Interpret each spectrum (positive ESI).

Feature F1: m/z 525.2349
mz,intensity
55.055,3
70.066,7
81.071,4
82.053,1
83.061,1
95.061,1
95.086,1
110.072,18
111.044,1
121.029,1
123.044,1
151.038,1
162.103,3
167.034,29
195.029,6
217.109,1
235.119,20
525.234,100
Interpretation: By mass alone: 162.103 C9H12N3+, 110.072 C5H8N3+. No confident formula. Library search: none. RT = 138 s

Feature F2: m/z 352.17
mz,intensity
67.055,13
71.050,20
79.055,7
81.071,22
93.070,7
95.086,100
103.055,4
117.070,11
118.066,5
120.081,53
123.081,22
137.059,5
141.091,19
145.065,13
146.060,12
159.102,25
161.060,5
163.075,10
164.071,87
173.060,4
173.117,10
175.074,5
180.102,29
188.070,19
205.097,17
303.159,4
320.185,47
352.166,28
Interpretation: By mass alone: 159.102 C8H15O3+, 145.065 C10H9O+, 141.091 C8H13O2+, 123.081 C8H11O+, 120.081 C8H10N+, 117.070 C9H9+, 95.086 C7H11+, 93.070 C7H9+, 81.071 C6H9+, 79.055 C6H7+. No confident formula. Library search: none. RT = 138 s

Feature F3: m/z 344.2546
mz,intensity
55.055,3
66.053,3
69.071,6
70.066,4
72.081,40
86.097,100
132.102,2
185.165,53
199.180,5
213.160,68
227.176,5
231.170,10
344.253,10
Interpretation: By mass alone: 86.097 C5H12N+. No confident formula. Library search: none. RT = 133 s

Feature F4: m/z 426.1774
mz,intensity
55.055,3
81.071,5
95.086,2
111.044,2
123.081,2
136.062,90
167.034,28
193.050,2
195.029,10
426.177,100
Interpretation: By mass alone: 136.062 C5H6N5+. No confident formula. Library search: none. RT = 142 s

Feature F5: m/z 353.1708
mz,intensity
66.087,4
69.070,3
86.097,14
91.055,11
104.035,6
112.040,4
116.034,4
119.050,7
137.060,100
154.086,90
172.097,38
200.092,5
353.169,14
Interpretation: By mass alone: 172.097 C8H14NO3+, 154.086 C8H12NO2+, 104.035 C3H6NO3+, 91.055 C7H7+, 86.097 C5H12N+. No confident formula. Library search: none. RT = 134 s

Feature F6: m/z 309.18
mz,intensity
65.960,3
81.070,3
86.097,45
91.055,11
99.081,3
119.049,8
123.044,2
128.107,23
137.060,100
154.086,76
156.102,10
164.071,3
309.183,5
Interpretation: By mass alone: 154.086 C8H12NO2+, 128.107 C7H14NO+, 91.055 C7H7+, 86.097 C5H12N+. No confident formula. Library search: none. RT = 135 s

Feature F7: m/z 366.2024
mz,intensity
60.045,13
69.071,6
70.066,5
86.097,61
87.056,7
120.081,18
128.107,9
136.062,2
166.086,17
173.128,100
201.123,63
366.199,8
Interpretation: By mass alone: 173.128 C8H17N2O2+, 128.107 C7H14NO+, 120.081 C8H10N+, 87.056 C3H7N2O+, 86.097 C5H12N+. No confident formula. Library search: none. RT = 135 s

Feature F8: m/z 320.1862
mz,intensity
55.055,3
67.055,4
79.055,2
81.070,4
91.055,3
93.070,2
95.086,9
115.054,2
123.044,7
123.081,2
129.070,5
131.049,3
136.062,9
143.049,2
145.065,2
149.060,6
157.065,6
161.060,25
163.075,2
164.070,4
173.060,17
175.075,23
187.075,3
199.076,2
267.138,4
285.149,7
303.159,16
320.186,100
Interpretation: By mass alone: 145.065 C10H9O+, 136.062 C5H6N5+, 129.070 C10H9+, 123.081 C8H11O+, 123.044 C7H7O2+, 115.054 C9H7+, 95.086 C7H11+, 93.070 C7H9+, 91.055 C7H7+, 81.070 C6H9+. No confident formula. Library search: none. RT = 133 s

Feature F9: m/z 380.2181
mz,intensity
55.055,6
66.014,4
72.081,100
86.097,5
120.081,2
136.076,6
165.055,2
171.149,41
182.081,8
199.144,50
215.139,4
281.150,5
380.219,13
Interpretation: By mass alone: 171.149 C9H19N2O+, 136.076 C8H10NO+. No confident formula. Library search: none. RT = 135 s

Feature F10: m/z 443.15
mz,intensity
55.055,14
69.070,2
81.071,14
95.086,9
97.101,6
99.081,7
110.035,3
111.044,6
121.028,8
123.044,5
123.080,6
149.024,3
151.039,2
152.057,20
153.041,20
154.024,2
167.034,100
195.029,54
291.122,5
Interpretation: By mass alone: 167.034 C8H7O4+, 123.080 C8H11O+, 111.044 C6H7O2+, 99.081 C6H11O+, 97.101 C7H13+. No confident formula. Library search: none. RT = 144 s

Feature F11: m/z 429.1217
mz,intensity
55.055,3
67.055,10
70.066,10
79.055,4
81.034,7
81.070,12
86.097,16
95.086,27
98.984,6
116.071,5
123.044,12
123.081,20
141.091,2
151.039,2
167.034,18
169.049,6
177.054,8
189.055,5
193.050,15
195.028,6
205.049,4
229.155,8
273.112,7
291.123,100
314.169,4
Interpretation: By mass alone: 123.081 C8H11O+, 123.044 C7H7O2+, 95.086 C7H11+, 86.097 C5H12N+, 81.070 C6H9+, 81.034 C5H5O+. No confident formula. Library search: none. RT = 138 s

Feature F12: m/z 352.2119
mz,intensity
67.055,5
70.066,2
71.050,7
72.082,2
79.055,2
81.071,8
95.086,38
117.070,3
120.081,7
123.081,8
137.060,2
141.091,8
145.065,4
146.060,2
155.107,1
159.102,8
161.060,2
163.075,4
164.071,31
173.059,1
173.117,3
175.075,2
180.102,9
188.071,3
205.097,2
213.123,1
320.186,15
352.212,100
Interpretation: By mass alone: 173.117 C9H17O3+, 159.102 C8H15O3+, 145.065 C10H9O+, 141.091 C8H13O2+, 123.081 C8H11O+, 120.081 C8H10N+, 117.070 C9H9+, 95.086 C7H11+, 79.055 C6H7+. No confident formula. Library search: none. RT = 135 s

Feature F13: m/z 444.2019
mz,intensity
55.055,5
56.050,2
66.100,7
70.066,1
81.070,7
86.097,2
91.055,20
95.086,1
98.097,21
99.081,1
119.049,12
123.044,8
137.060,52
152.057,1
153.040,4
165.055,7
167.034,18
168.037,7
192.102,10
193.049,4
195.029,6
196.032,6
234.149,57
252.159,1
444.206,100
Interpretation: By mass alone: 167.034 C8H7O4+, 123.044 C7H7O2+, 98.097 C6H12N+, 91.055 C7H7+, 81.070 C6H9+. No confident formula. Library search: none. RT = 144 s

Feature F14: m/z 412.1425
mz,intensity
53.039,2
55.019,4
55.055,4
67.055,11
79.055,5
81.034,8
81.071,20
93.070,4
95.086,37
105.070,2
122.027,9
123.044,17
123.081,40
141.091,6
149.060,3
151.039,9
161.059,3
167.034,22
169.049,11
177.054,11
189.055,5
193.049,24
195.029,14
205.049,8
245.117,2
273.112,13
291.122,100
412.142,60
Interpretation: By mass alone: 141.091 C8H13O2+, 123.081 C8H11O+, 123.044 C7H7O2+, 95.086 C7H11+, 81.071 C6H9+, 81.034 C5H5O+. No confident formula. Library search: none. RT = 134 s

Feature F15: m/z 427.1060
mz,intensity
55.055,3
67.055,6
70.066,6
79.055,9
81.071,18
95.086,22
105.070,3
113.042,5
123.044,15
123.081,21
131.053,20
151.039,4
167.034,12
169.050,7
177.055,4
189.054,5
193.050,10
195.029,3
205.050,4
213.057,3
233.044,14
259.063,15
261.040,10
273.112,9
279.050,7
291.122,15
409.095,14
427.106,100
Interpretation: By mass alone: 169.050 C8H9O4+, 151.039 C8H7O3+, 123.081 C8H11O+, 123.044 C7H7O2+, 105.070 C8H9+, 95.086 C7H11+, 79.055 C6H7+. No confident formula. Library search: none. RT = 130 s

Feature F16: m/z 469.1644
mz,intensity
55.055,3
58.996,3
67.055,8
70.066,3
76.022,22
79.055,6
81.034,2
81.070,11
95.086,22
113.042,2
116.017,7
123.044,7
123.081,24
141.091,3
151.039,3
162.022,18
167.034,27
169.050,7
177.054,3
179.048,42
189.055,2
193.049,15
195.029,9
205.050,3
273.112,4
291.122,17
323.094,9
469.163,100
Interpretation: By mass alone: 169.050 C8H9O4+, 151.039 C8H7O3+, 141.091 C8H13O2+, 123.081 C8H11O+, 123.044 C7H7O2+, 95.086 C7H11+, 81.070 C6H9+, 79.055 C6H7+, 67.055 C5H7+. No confident formula. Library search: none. RT = 140 s

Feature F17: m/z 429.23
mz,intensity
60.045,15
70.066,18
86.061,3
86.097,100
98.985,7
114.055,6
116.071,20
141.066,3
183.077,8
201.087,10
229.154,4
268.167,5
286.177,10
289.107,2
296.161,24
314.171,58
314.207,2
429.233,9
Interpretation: By mass alone: 116.071 C5H10NO2+, 114.055 C5H8NO2+, 86.097 C5H12N+. No confident formula. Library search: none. RT = 131 s

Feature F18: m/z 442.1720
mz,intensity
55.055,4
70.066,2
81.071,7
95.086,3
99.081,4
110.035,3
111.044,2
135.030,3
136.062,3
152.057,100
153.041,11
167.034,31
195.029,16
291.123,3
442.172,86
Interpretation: No confident formula. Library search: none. RT = 137 s

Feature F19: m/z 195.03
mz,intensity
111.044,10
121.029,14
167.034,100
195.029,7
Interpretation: No confident formula. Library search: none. RT = 141 s

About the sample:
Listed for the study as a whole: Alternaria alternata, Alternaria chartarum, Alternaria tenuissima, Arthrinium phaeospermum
Acquired on: Q Exactive Plus
Preparation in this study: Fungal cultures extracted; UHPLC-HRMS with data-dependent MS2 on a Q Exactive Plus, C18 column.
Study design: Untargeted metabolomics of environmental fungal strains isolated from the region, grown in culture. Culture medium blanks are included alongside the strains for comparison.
Method: UHPLC-HRMS ddMS2 C18 Q Exactive Plus
Dataset: environmental fungi dataset 01
Keywords: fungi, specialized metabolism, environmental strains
